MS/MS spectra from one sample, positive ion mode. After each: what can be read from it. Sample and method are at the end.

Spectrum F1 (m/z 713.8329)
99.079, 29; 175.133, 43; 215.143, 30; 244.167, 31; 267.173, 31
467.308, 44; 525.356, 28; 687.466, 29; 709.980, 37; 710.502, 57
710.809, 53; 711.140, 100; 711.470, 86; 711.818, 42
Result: Formula: undetermined. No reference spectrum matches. Retention time: 9.8 min.

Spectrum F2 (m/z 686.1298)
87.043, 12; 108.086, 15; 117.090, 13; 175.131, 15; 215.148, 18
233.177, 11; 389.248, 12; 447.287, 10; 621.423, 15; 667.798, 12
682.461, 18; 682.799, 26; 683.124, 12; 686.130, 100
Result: Fragments with one fitting formula: 87.043 C4H7O2+. Formula: undetermined. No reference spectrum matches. Retention time: 9.7 min.

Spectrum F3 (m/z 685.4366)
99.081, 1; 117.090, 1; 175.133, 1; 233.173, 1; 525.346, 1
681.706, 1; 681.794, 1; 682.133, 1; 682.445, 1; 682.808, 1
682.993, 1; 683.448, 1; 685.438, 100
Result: Composition C42H63NaO4P+; not identified further. This ion alone may not settle the call. Retention time: 10.0 min.

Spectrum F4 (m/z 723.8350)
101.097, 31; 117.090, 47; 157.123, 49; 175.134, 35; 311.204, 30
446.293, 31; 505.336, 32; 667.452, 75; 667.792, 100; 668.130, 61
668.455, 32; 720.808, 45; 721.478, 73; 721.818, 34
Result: Fragments with one fitting formula: 101.097 C6H13O+. Formula: undetermined. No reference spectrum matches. Retention time: 9.5 min.

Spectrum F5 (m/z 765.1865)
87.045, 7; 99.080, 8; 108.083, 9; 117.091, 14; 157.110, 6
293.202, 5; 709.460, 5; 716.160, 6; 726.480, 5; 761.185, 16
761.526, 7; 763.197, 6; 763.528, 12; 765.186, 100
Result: Best ion formula, uncertain: C32H38NaO20+. A better scan would help confirm this. Retention time: 9.6 min.

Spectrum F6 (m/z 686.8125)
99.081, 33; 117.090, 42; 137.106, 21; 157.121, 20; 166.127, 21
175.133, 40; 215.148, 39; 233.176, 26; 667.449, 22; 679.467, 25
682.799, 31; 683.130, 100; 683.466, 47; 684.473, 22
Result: Fragments with one fitting formula: 137.106 C8H13N2+, 99.081 C6H11O+. Formula: undetermined. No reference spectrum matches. Retention time: 9.6 min.

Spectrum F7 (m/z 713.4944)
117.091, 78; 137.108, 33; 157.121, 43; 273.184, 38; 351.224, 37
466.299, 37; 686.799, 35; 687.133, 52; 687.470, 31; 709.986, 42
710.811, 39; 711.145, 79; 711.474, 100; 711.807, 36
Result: Fragments with one fitting formula: 137.108 C8H13N2+, 117.091 C6H13O2+. Formula: undetermined. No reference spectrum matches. Retention time: 9.8 min.

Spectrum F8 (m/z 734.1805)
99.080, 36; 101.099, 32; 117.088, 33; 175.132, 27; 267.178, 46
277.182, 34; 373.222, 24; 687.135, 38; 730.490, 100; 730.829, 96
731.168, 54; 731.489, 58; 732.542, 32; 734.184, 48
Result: Fragments with one fitting formula: 99.080 C6H11O+. Formula: undetermined. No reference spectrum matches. Retention time: 9.8 min.

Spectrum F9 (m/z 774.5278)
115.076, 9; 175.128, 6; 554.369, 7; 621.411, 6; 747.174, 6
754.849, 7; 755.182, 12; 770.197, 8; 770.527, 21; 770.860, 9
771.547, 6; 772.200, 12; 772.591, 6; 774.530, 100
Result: Fragments with one fitting formula: 115.076 C6H11O2+. Formula: undetermined. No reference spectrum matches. Retention time: 10.2 min.

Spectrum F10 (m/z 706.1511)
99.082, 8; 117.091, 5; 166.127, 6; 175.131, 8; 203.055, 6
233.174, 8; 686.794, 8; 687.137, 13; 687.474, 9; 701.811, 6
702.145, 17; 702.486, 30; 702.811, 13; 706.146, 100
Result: Fragments with one fitting formula: 117.091 C6H13O2+. Formula: undetermined. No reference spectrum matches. Retention time: 9.9 min.

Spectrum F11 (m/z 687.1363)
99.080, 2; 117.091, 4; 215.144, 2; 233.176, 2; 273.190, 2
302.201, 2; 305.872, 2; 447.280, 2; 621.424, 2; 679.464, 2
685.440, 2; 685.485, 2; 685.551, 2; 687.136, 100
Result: Fragments with one fitting formula: 117.091 C6H13O2+, 99.080 C6H11O+. Formula: undetermined. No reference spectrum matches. Retention time: 9.7 min.

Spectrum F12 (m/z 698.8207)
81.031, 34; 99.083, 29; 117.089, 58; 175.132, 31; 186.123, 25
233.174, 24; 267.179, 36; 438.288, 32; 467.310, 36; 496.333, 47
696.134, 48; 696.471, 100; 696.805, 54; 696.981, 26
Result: Formula: undetermined. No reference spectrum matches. Retention time: 9.9 min.

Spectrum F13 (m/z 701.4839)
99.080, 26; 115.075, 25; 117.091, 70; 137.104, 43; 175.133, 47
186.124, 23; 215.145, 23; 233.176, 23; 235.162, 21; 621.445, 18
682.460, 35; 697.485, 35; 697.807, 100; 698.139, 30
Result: Fragments with one fitting formula: 117.091 C6H13O2+. Formula: undetermined. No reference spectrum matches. Retention time: 9.5 min.

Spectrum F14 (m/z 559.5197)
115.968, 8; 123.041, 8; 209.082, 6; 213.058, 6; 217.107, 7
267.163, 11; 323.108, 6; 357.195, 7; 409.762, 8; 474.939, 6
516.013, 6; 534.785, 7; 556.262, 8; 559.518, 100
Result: Best ion formula, uncertain: C34H68N2NaO2+. This ion alone may not settle the call. Retention time: 10.3 min.

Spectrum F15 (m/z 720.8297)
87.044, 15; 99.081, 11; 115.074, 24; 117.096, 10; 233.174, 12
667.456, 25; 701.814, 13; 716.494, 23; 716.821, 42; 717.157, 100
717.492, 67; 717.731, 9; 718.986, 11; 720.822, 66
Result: Fragments with one fitting formula: 87.044 C4H7O2+. Formula: undetermined. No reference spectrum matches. Retention time: 9.7 min.

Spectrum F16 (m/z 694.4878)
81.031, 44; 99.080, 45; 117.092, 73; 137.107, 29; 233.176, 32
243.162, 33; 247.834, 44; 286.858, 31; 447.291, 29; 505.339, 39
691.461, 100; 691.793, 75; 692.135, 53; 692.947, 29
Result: Fragments with one fitting formula: 137.107 C8H13N2+, 99.080 C6H11O+. Formula: undetermined. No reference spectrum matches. Retention time: 9.6 min.

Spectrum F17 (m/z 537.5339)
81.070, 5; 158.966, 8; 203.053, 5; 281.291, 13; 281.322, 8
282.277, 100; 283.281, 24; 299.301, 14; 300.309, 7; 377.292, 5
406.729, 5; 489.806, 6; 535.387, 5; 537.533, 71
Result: Best ion formula, uncertain: C34H69N2O2+. Retention time: 10.3 min.

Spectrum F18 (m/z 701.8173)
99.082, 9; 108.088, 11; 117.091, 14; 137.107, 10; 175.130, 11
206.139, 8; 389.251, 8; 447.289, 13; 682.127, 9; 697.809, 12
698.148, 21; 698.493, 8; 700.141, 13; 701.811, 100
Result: Fragments with one fitting formula: 137.107 C8H13N2+, 117.091 C6H13O2+. Formula: undetermined. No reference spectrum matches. Retention time: 9.5 min.

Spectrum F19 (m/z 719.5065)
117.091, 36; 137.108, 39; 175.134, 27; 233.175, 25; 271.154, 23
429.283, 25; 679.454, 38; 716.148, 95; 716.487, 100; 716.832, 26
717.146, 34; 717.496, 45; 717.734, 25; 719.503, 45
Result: Fragments with one fitting formula: 117.091 C6H13O2+. Formula: undetermined. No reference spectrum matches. Retention time: 9.8 min.

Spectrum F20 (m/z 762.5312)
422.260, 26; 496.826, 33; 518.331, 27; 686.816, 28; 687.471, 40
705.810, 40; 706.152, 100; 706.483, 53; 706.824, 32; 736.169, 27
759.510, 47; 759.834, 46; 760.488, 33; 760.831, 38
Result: Best ion formula, uncertain: C40H77NO10P+. A better scan would help confirm this. Some main peaks are unassigned, so the spectrum may be mixed. Retention time: 9.9 min.

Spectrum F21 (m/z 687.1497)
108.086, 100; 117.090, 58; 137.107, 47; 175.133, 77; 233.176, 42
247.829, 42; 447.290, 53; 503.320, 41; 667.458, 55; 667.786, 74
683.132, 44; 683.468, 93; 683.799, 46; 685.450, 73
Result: Fragments with one fitting formula: 137.107 C8H13N2+. Formula: undetermined. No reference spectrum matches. Retention time: 9.6 min.

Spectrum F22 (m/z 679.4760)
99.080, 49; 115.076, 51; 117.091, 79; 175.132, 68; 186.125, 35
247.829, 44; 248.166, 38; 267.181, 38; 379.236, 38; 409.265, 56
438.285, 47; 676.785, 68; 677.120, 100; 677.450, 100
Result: Fragments with one fitting formula: 117.091 C6H13O2+, 115.076 C6H11O2+. Formula: undetermined. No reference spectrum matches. Retention time: 9.7 min.

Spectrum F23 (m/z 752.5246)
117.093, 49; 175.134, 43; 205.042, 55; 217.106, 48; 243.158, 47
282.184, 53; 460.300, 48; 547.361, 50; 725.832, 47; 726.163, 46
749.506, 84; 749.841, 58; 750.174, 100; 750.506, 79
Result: Best ion formula, uncertain: C42H75NO8P+. A better scan would help confirm this. Retention time: 10.4 min.

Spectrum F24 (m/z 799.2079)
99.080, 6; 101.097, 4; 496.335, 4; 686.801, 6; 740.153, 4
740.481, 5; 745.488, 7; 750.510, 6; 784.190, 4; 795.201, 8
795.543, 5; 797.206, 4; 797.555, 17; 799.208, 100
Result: Fragments with one fitting formula: 101.097 C6H13O+, 99.080 C6H11O+. Formula: undetermined. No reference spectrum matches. Retention time: 9.8 min.

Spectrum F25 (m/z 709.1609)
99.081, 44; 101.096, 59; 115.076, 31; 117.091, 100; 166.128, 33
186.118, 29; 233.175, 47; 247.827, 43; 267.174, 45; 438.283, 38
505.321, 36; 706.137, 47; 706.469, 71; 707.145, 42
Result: Fragments with one fitting formula: 117.091 C6H13O2+, 115.076 C6H11O2+, 101.096 C6H13O+, 99.081 C6H11O+. Formula: undetermined. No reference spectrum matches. Retention time: 9.5 min.
